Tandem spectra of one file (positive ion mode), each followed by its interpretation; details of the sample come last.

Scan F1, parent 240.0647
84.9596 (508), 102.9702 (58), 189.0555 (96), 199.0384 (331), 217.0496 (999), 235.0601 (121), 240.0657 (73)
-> Probably not a sample metabolite as such: calcium adduct ion, CaC8H14N3O3+. (p = 0.84). Eluted at 342 s.

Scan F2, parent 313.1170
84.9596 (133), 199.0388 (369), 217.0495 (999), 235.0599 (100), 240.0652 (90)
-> Candidate ion formulas, none certain: C17H17N2O4+ 0.83. Top candidate: [M+H]+ of C17H16N2O4. If C17H17N2O4+: peaks explained: 240.0652 C14H10NO3+, 217.0495 C12H9O4+, 199.0388 C12H7O3+. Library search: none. Eluted at 343 s.

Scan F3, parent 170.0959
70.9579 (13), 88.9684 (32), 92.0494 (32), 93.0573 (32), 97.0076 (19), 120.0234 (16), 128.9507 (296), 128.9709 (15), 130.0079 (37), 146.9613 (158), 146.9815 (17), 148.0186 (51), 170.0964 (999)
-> Tentative composition C12H12N+. Eluted at 343 s.

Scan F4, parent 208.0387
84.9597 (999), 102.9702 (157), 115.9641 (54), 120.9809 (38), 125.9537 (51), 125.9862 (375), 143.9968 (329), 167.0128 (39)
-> Probably not a sample metabolite as such: calcium adduct ion, CaC7H10N3O2+. (p = 0.80). Eluted at 345 s.

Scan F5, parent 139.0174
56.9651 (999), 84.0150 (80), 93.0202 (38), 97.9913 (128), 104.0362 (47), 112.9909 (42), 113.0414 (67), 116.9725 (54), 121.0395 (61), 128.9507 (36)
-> Probably not a sample metabolite as such: calcium adduct ion, CaC4H7N2O+. (p = 0.92). Eluted at 347 s.

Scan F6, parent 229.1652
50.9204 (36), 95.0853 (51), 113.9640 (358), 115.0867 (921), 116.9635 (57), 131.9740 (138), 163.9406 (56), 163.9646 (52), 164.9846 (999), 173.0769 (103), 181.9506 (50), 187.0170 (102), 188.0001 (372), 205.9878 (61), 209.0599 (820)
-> Ion formula C10H21N4O2+; adduct and structure open. A better scan would help confirm this. Much of the strong signal is not assigned to this ion. Eluted at 348 s.

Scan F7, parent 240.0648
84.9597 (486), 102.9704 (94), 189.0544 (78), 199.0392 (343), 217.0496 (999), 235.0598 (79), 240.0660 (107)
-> Probably not a sample metabolite as such: calcium adduct ion, CaC8H14N3O3+. (p = 0.84). Eluted at 348 s.

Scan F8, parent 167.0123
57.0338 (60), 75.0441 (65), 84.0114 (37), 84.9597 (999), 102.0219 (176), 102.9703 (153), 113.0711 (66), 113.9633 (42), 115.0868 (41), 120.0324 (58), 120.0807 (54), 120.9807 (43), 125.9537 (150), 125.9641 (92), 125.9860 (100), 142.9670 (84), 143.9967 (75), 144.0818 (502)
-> Probably not a sample metabolite as such: calcium adduct ion, CaC5H7N2O2+. (p = 0.60). Eluted at 348 s.

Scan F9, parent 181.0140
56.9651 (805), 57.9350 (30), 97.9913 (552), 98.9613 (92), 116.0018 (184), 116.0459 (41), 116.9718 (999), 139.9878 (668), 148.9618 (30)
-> Reads as inorganic or metal-containing ion. (p = 0.80). Eluted at 349 s.

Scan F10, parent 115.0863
56.0498 (29, C3H6N+ (C2H5NO lost)), 58.0654 (219, C3H8N+ (C2H3NO lost)), 87.0917 (139, C4H11N2+ (CO lost)), 115.0865 (999, C5H11N2O+ precursor)
-> Tentatively 1,3-Dimethyl-2-imidazolidinone, CN1CCN(C)C1=O (C5H10N2O, [M+H]+). (p = 0.68). Eluted at 350 s.
Possible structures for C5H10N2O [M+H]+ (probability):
1,3-Dimethyl-2-imidazolidinone, CN1CCN(C)C1=O 0.68
1-methylpiperazin-2-one, CN1CCNCC1=O 0.07
other 0.25

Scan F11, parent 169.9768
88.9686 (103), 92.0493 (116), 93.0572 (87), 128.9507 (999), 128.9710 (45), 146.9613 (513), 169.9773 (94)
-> Reads as inorganic or metal-containing ion. (p = 0.80). Eluted at 350 s.

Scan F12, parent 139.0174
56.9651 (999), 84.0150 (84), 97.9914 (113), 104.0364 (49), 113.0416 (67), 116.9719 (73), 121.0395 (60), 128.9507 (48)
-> Probably not a sample metabolite as such: calcium adduct ion, CaC4H7N2O+. (p = 0.92). Eluted at 352 s.

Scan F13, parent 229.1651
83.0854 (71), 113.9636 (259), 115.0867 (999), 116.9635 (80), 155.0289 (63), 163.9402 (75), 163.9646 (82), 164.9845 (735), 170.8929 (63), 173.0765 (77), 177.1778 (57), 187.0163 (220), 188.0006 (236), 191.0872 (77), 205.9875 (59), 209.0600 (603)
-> Ion formula C10H21N4O2+; adduct and structure open. A better scan would help confirm this. Eluted at 353 s.

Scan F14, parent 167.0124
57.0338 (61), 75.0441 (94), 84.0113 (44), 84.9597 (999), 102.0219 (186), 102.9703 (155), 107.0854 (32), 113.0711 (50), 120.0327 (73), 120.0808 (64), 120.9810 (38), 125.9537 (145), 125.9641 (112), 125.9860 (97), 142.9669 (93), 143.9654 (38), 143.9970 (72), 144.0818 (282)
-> Probably not a sample metabolite as such: calcium adduct ion, CaC5H7N2O2+. (p = 0.60). Eluted at 354 s.

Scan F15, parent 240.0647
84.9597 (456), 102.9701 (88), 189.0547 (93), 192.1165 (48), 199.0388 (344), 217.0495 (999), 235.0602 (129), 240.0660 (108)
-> Probably not a sample metabolite as such: calcium adduct ion, CaC8H14N3O3+. (p = 0.84). Eluted at 354 s.

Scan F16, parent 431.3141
95.0855 (77, C7H11+), 101.0597 (72, C5H9O2+), 109.1013 (57, C8H13+), 113.0960 (107, C7H13O+), 121.1011 (60, C9H13+), 145.1013 (146, C11H13+), 147.1168 (78, C11H15+), 159.1168 (126, C12H15+), 199.1483 (84, C15H19+), 213.1638 (132, C16H21+), 215.1794 (65, C16H23+), 227.1787 (112, C17H23+), 241.1948 (114, C18H25+), 253.1953 (92, C19H25+), 255.2105 (139, C19H27+), 305.2100 (69, C19H29O3+), 367.2994 (255, C26H39O+ (CH2O2 + H2O lost)), 413.3065 (999)
-> Ion formula C27H43O4+; adduct and structure open. Likely class: Steroids and steroid derivatives. (p = 1.00). Eluted at 355 s.

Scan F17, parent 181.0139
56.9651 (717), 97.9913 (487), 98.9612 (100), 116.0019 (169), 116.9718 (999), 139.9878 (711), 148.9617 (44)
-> Reads as inorganic or metal-containing ion. (p = 0.80). Eluted at 355 s.

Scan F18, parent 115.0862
56.0498 (25, C3H6N+ (C2H5NO lost)), 58.0654 (218, C3H8N+ (C2H3NO lost)), 87.0917 (143, C4H11N2+ (CO lost)), 115.0865 (999, C5H11N2O+ precursor)
-> Tentatively 1,3-Dimethyl-2-imidazolidinone, CN1CCN(C)C1=O (C5H10N2O, [M+H]+). (p = 0.68). Eluted at 355 s.
Possible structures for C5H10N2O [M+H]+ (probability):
1,3-Dimethyl-2-imidazolidinone, CN1CCN(C)C1=O 0.68
1-methylpiperazin-2-one, CN1CCNCC1=O 0.07
other 0.25

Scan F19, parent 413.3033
95.0855 (110, C7H11+), 101.0597 (91, C5H9O2+), 115.0866 (373), 121.1012 (84, C9H13+), 133.1010 (84, C10H13+), 145.1014 (152, C11H13+), 147.1167 (116, C11H15+), 159.1166 (167, C12H15+), 161.1322 (92, C12H17+), 171.1170 (83, C13H15+), 199.1478 (102, C15H19+), 213.1637 (232, C16H21+), 215.1794 (86, C16H23+), 227.1791 (159, C17H23+), 241.1955 (130, C18H25+), 255.2105 (127, C19H27+), 367.3007 (193), 413.3050 (999, C27H41O3+ precursor)
-> Tentative composition C27H41O3+. (p = 0.72). Eluted at 355 s.

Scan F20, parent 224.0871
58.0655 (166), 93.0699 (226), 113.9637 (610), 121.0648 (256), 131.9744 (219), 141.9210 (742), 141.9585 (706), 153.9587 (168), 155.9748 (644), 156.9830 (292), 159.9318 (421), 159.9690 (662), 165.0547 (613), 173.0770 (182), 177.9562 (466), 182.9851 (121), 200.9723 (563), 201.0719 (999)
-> Low-mass fragments fit 121.0648 C8H9O+, 93.0699 C7H9+, 58.0655 C3H8N+. No confident formula. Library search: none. Eluted at 357 s.

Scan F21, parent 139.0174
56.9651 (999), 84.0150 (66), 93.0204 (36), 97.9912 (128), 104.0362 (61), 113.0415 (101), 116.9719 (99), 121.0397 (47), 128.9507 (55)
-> Probably not a sample metabolite as such: calcium adduct ion, CaC4H7N2O+. (p = 0.92). Eluted at 358 s.

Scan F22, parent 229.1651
113.9636 (198), 115.0866 (999, C5H11N2O+), 131.9743 (47), 135.0230 (31), 163.9401 (34), 164.9845 (372), 165.0064 (31), 188.0001 (121), 199.0934 (40), 205.9880 (40), 209.0598 (242)
-> Ion formula C10H21N4O2+; adduct and structure open. A better scan would help confirm this. (p = 0.97). Eluted at 358 s.

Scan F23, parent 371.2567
81.0698 (107, C6H9+), 95.0857 (97, C7H11+), 97.0648 (278, C6H9O+), 101.0595 (169, C5H9O2+), 109.0648 (392, C7H9O+), 111.0442 (128, C6H7O2+), 123.0803 (167, C8H11O+), 129.0546 (276, C6H9O3+), 147.0655 (97), 159.1168 (97, C12H15+), 177.1274 (125, C12H17O+), 183.1172 (97, C14H15+), 211.1476 (153, C16H19+), 234.0398 (243), 317.2269 (113, C24H29+ (3 H2O lost)), 335.2364 (691, C24H31O+ (2 H2O lost)), 353.2471 (999, C24H33O2+ (H2O lost)), 371.2572 (797, C24H35O3+ precursor)
-> Ion formula C24H35O3+; adduct and structure open. Likely class: Steroids and steroid derivatives. A better scan would help confirm this. (p = 0.97). Eluted at 359 s.

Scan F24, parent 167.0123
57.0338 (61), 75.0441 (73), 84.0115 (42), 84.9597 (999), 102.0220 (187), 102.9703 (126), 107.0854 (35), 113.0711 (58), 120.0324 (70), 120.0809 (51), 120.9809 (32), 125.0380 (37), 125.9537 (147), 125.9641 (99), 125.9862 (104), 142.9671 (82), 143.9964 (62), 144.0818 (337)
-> Probably not a sample metabolite as such: calcium adduct ion, CaC5H7N2O2+. (p = 0.60). Eluted at 360 s.

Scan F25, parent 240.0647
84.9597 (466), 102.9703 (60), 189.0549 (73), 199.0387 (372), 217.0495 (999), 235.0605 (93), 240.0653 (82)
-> Probably not a sample metabolite as such: calcium adduct ion, CaC8H14N3O3+. (p = 0.84). Eluted at 360 s.

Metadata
Sample origin: Panthera leo
Acquired on: Q Exactive
Study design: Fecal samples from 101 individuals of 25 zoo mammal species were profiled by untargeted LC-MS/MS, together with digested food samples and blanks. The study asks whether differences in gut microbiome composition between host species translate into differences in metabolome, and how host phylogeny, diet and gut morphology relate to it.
Material: feces
Extract: 50% methanol
Method: LC-MS/MS, Q Exactive, DDA
Data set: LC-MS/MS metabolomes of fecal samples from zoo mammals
Keywords: Feces
